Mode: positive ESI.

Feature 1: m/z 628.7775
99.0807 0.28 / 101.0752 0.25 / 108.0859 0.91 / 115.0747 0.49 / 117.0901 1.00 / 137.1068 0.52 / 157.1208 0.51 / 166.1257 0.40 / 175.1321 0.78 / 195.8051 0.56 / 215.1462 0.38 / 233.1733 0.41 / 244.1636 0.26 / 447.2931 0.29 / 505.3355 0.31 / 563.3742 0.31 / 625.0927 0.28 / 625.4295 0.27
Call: Small ions: 137.1068 C8H13N2+, 99.0807 C6H11O+. Retention time: 9.1 min.

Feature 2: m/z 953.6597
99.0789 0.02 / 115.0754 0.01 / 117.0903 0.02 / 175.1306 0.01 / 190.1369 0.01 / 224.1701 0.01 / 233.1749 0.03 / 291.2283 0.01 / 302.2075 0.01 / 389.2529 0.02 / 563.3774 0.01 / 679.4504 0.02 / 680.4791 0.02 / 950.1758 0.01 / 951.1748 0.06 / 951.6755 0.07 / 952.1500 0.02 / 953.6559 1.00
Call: Small ions: 115.0754 C6H11O2+. Retention time: 9.1 min.

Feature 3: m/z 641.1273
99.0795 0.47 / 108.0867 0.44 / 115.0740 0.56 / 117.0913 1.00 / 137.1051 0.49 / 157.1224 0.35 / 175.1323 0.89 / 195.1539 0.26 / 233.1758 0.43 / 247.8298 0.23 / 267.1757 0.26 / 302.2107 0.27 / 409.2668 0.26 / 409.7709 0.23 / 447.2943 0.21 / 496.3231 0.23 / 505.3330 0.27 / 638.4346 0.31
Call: Small ions: 157.1224 C9H17O2+, 117.0913 C6H13O2+. Retention time: 9.3 min.

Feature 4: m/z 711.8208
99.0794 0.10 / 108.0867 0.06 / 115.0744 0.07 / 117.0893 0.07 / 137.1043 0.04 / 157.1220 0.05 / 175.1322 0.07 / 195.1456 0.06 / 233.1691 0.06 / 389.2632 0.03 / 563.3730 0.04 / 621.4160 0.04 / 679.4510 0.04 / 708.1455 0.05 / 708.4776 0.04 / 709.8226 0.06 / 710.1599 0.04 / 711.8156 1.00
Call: Small ions: 157.1220 C9H17O2+. Retention time: 9.3 min.

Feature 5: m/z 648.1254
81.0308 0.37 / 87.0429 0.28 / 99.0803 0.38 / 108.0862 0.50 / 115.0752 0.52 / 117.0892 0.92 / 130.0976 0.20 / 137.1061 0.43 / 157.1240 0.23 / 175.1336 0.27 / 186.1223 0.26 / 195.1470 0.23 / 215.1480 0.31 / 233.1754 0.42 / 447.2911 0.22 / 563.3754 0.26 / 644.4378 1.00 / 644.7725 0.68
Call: Small ions: 115.0752 C6H11O2+, 99.0803 C6H11O+. Retention time: 9.2 min.

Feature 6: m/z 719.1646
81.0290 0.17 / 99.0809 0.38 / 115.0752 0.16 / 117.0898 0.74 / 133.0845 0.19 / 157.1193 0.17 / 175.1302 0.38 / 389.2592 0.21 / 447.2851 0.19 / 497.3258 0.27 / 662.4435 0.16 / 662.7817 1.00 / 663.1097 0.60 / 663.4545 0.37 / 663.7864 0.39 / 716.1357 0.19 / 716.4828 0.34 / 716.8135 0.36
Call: Small ions: 115.0752 C6H11O2+, 99.0809 C6H11O+. Retention time: 9.3 min.

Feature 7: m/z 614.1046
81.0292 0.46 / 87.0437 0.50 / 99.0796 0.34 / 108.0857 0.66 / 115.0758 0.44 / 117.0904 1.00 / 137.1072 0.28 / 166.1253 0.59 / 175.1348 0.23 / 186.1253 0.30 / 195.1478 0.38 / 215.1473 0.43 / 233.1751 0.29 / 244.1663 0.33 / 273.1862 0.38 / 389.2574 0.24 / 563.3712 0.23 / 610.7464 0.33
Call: Small ions: 137.1072 C8H13N2+, 115.0758 C6H11O2+, 87.0437 C4H7O2+. Retention time: 9.1 min.

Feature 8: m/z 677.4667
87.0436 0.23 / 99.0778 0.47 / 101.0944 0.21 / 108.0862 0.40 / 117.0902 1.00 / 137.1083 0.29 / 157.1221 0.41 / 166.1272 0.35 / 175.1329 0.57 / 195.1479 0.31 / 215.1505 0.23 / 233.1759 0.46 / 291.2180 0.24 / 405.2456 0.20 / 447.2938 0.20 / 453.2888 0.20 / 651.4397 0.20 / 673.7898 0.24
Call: Small ions: 157.1221 C9H17O2+, 87.0436 C4H7O2+. Retention time: 9.1 min.

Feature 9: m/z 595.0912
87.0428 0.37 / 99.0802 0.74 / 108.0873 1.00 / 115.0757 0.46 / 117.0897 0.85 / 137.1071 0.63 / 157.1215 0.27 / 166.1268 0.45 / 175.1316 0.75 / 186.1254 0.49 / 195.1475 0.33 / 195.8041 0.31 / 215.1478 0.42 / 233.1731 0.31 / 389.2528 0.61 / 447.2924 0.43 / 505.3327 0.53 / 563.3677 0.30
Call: Small ions: 137.1071 C8H13N2+, 115.0757 C6H11O2+, 99.0802 C6H11O+. Retention time: 9.0 min.

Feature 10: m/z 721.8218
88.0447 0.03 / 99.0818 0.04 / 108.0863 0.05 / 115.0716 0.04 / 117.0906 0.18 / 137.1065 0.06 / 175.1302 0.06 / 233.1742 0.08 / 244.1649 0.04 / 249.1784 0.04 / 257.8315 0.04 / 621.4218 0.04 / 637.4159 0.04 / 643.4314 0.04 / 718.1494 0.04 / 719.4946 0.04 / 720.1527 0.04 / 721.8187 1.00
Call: Small ions: 137.1065 C8H13N2+. Retention time: 9.0 min.

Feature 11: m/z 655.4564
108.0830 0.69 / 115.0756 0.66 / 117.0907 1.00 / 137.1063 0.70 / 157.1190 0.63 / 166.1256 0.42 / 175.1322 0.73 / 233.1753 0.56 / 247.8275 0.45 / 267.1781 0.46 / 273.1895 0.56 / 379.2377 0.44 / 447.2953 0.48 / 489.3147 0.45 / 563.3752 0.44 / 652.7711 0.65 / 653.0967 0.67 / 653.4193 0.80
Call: Small ions: 117.0907 C6H13O2+, 115.0756 C6H11O2+. Retention time: 9.2 min.

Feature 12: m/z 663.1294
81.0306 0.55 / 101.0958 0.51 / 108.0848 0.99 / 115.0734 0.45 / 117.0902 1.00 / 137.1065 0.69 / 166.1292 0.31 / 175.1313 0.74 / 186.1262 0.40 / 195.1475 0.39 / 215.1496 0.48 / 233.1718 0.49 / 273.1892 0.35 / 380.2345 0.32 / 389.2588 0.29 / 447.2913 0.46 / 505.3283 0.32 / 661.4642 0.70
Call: Small ions: 137.1065 C8H13N2+, 101.0958 C6H13O+. Retention time: 9.2 min.

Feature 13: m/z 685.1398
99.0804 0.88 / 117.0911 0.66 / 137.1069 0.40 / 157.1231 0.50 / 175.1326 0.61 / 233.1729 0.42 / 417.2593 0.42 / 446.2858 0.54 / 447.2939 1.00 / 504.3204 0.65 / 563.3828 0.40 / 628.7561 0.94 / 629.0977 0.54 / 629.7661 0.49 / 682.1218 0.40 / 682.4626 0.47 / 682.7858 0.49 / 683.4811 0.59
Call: Small ions: 137.1069 C8H13N2+, 117.0911 C6H13O2+, 99.0804 C6H11O+. Retention time: 9.2 min.

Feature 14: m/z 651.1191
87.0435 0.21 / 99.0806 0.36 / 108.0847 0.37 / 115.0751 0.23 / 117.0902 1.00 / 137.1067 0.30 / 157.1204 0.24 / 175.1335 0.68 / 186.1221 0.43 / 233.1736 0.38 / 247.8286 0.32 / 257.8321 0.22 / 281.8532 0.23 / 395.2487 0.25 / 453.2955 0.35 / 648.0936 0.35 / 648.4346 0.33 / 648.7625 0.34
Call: Small ions: 137.1067 C8H13N2+, 115.0751 C6H11O2+, 99.0806 C6H11O+, 87.0435 C4H7O2+. Retention time: 9.0 min.

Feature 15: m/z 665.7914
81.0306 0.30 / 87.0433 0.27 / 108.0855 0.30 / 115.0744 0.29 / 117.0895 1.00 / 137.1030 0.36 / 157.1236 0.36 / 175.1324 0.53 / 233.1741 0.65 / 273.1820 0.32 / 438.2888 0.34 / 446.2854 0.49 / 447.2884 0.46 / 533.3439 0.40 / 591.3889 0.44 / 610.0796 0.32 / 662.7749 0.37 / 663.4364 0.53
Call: Small ions: 87.0433 C4H7O2+. Retention time: 9.0 min.

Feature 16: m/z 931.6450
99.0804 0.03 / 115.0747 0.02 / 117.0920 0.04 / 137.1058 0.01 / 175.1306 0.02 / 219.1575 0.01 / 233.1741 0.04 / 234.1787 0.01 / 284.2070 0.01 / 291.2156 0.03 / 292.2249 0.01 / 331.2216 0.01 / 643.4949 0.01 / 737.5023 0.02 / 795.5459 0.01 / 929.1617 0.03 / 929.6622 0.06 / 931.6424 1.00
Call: Small ions: 99.0804 C6H11O+. Retention time: 9.1 min.

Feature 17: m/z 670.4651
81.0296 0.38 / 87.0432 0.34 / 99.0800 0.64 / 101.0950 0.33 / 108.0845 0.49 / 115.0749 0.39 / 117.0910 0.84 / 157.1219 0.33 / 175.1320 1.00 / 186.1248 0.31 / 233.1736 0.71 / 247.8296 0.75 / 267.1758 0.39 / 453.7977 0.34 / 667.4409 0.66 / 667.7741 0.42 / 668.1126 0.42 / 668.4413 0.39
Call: Small ions: 157.1219 C9H17O2+, 117.0910 C6H13O2+, 87.0432 C4H7O2+. Retention time: 9.2 min.

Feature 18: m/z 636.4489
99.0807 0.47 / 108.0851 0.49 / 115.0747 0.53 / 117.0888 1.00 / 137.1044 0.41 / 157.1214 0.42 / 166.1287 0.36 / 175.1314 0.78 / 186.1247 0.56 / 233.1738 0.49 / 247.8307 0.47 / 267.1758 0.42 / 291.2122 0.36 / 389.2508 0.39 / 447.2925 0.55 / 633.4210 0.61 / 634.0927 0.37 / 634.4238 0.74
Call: Small ions: 99.0807 C6H11O+. Retention time: 9.0 min.

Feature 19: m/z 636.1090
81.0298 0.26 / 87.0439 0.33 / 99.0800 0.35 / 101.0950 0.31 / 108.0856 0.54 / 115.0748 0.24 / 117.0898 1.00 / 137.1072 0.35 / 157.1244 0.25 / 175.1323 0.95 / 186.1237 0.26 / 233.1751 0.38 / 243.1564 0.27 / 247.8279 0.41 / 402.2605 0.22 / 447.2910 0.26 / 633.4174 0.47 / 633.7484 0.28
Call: Small ions: 137.1072 C8H13N2+, 87.0439 C4H7O2+. Retention time: 9.1 min.

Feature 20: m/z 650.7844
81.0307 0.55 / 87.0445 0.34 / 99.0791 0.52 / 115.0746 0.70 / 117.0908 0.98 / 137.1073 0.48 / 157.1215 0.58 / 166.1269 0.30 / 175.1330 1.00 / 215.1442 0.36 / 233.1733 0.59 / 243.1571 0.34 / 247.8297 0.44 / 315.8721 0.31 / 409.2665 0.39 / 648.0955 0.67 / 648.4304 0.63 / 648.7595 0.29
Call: Small ions: 137.1073 C8H13N2+, 117.0908 C6H13O2+, 87.0445 C4H7O2+. Retention time: 9.0 min.

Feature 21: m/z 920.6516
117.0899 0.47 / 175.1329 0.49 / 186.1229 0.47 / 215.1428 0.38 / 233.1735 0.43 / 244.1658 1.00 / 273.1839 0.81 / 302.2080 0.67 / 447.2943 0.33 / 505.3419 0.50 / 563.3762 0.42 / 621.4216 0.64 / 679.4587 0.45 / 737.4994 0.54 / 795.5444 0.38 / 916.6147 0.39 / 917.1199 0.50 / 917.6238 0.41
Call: No annotation. Retention time: 9.2 min.

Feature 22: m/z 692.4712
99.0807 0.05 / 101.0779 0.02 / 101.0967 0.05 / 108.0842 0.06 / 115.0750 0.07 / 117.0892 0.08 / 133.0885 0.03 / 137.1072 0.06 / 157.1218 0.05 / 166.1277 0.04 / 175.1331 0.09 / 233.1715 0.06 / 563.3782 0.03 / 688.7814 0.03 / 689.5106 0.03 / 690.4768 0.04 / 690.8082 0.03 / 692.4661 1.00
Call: Small ions: 157.1218 C9H17O2+, 137.1072 C8H13N2+, 115.0750 C6H11O2+, 99.0807 C6H11O+. Retention time: 9.1 min.

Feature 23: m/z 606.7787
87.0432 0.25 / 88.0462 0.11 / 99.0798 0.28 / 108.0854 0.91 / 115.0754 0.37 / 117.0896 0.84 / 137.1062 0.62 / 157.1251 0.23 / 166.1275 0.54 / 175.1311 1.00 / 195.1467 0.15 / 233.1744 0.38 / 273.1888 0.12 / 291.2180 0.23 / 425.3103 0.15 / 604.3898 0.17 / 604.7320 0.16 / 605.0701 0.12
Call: Small ions: 115.0754 C6H11O2+, 87.0432 C4H7O2+. Retention time: 9.2 min.

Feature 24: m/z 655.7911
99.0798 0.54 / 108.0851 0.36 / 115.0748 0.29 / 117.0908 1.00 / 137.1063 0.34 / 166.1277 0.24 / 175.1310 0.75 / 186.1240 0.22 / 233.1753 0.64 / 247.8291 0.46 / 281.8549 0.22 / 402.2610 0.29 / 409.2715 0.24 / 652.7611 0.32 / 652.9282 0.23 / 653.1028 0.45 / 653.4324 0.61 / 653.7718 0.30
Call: Small ions: 117.0908 C6H13O2+. Retention time: 9.2 min.

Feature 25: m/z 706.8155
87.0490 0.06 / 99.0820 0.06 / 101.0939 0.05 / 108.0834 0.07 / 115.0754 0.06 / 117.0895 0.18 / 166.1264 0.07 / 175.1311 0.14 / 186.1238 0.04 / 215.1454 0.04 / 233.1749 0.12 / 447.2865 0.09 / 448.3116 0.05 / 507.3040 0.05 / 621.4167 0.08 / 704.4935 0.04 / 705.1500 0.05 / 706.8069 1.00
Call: Small ions: 115.0754 C6H11O2+. Retention time: 9.1 min.
